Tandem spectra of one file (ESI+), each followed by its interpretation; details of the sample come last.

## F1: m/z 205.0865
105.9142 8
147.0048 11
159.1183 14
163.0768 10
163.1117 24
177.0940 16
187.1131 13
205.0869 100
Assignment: The ion is C12H13O3+. This scan alone may not settle the call. It comes off at 879 s.

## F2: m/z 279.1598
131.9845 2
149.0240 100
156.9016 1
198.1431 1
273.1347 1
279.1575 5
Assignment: C16H23O4+; most likely C16H22O4 as [M+H]+. No structure assigned. It comes off at 897 s.
Peaks:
279.1575 = C16H23O4+ precursor
149.0240 = C8H5O3+
Possible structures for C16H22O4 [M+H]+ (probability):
Dibutyl phthalate, CCCCOC(=O)c1ccccc1C(=O)OCCCC, p=30%
Diisobutyl phthalate, CC(C)COC(=O)c1ccccc1C(=O)OCC(C)C, p=7%
Octyl hydrogen phthalate, CCCCCCCCOC(=O)c1ccccc1C(=O)O, p=7%
not listed, p=56%

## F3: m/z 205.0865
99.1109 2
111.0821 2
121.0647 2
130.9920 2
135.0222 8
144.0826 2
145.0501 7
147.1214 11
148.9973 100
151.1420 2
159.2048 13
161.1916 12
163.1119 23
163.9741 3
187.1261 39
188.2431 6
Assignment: Tentative composition C12H13O3+. This scan alone may not settle the call. Much of the strong signal is not assigned to this ion. It comes off at 869 s.

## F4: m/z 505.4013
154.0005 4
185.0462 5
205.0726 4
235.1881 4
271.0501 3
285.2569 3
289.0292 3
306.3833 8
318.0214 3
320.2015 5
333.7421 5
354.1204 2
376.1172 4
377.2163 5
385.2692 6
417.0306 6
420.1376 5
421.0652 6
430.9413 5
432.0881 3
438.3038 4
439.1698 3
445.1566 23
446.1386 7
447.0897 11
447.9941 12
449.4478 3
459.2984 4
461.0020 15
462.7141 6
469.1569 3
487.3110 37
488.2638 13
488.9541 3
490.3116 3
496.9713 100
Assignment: Tentative composition C30H53N2O4+. This scan alone may not settle the call. Much of the strong signal is not assigned to this ion. It comes off at 897 s.

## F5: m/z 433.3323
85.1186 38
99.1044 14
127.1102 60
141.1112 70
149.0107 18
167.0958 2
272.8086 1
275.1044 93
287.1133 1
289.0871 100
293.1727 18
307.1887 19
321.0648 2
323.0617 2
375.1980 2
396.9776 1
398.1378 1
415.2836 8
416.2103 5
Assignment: The ion is C27H45O4+. This scan alone may not settle the call. Much of the strong signal is not assigned to this ion. It comes off at 887 s.

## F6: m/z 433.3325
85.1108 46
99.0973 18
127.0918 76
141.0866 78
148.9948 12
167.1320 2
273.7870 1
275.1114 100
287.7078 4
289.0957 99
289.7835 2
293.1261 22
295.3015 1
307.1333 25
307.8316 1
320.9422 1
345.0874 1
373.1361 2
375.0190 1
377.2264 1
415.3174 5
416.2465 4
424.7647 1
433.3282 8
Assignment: Tentative composition C27H45O4+. This scan alone may not settle the call. Much of the strong signal is not assigned to this ion. It comes off at 869 s.

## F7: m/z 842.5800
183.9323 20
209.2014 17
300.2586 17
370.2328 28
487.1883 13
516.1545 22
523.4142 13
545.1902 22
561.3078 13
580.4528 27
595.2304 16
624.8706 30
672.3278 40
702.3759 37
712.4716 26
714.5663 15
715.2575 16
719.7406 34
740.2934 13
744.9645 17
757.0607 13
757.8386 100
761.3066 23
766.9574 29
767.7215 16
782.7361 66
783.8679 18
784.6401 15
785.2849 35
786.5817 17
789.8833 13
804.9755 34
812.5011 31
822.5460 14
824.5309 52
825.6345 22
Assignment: Tentative composition C50H76N5O6+. Another ion of the same compound would help confirm this. Much of the strong signal is not assigned to this ion. It comes off at 866 s.

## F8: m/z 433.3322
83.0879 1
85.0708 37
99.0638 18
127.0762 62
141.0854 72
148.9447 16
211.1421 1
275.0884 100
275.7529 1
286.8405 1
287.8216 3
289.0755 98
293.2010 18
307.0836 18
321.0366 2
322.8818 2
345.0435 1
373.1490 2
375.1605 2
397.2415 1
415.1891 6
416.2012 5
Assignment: The ion is C27H45O4+. This scan alone may not settle the call. Much of the strong signal is not assigned to this ion. It comes off at 879 s.

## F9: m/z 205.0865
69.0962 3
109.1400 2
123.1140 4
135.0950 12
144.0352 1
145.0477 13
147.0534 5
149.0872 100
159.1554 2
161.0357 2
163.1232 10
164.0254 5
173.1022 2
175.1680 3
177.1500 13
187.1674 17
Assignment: Tentative composition C12H13O3+. This scan alone may not settle the call. Much of the strong signal is not assigned to this ion. It comes off at 889 s.

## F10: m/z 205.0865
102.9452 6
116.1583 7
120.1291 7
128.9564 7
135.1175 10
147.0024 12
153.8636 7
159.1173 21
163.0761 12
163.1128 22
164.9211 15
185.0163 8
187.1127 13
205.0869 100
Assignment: Tentative composition C12H13O3+. This scan alone may not settle the call. It comes off at 869 s.

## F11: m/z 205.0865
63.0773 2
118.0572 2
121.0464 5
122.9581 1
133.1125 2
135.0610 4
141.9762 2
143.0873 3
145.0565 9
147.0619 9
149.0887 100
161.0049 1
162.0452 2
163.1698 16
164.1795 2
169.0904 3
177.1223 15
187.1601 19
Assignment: The ion is C12H13O3+. This scan alone may not settle the call. Much of the strong signal is not assigned to this ion. It comes off at 880 s.

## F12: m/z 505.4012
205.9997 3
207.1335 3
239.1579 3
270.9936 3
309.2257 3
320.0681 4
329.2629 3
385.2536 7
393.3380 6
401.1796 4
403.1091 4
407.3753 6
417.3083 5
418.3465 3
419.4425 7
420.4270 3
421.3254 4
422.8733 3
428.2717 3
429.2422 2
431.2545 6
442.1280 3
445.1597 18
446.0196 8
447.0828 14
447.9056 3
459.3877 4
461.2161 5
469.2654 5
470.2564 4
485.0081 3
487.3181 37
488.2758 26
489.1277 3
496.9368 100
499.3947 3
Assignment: Tentative composition C30H53N2O4+. This scan alone may not settle the call. Much of the strong signal is not assigned to this ion. It comes off at 884 s.

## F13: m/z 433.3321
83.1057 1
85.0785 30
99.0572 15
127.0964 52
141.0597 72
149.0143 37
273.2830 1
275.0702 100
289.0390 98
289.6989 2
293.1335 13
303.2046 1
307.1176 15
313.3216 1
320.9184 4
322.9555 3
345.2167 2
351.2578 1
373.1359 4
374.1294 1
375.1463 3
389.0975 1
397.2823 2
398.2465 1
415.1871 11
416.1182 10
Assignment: Tentative composition C27H45O4+. This scan alone may not settle the call. Much of the strong signal is not assigned to this ion. It comes off at 901 s.

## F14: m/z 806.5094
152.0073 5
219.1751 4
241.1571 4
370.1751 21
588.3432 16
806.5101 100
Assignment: Tentatively CC(C)Cc1cc(Cn2c(=O)n(Cc3cc(CC(C)C)c(O)c(C(C)(C)C)c3)c(=O)n(Cc3cc(CC(C)C)c(O)c(C(C)(C)C)c3)c2=O)cc(C(C)(C)C)c1O or a related isomer (C48H69N3O6, [M+Na]+). It comes off at 862 s.
Peaks:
806.5101 = C48H69N3NaO6+ precursor
370.1751 = C18H25N3NaO4+
241.1571 = C15H22NaO+
219.1751 = C15H23O+
152.0073 = C3H3N3NaO3+
Possible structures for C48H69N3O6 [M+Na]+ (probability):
Irganox 3114, CC(C)(C)c1cc(Cn2c(=O)n(Cc3cc(C(C)(C)C)c(O)c(C(C)(C)C)c3)c(=O)n(Cc3cc(C(C)(C)C)c(O)c(C(C)(C)C)c3)c2=O)cc(C(C)(C)C)c1O, p=30%
CC(C)Cc1cc(Cn2c(=O)n(Cc3cc(CC(C)C)c(O)c(C(C)(C)C)c3)c(=O)n(Cc3cc(CC(C)C)c(O)c(C(C)(C)C)c3)c2=O)cc(C(C)(C)C)c1O, p=3%
not listed, p=67%

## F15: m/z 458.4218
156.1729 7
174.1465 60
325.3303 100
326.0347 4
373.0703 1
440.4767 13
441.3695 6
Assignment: The ion is C27H56NO4+. This scan alone may not settle the call. It comes off at 871 s.

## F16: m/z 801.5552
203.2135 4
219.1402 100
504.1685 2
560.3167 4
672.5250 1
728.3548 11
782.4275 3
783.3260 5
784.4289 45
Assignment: Tentative composition C48H73N4O6+. This scan alone may not settle the call. Much of the strong signal is not assigned to this ion. It comes off at 866 s.

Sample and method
Organism or sample type: Homo sapiens
Instrument: LTQ Velos ETD
Clinical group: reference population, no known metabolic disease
Method: LC-MS/MS lipidomics, positive mode
Material: cerebrospinal fluid
Dataset: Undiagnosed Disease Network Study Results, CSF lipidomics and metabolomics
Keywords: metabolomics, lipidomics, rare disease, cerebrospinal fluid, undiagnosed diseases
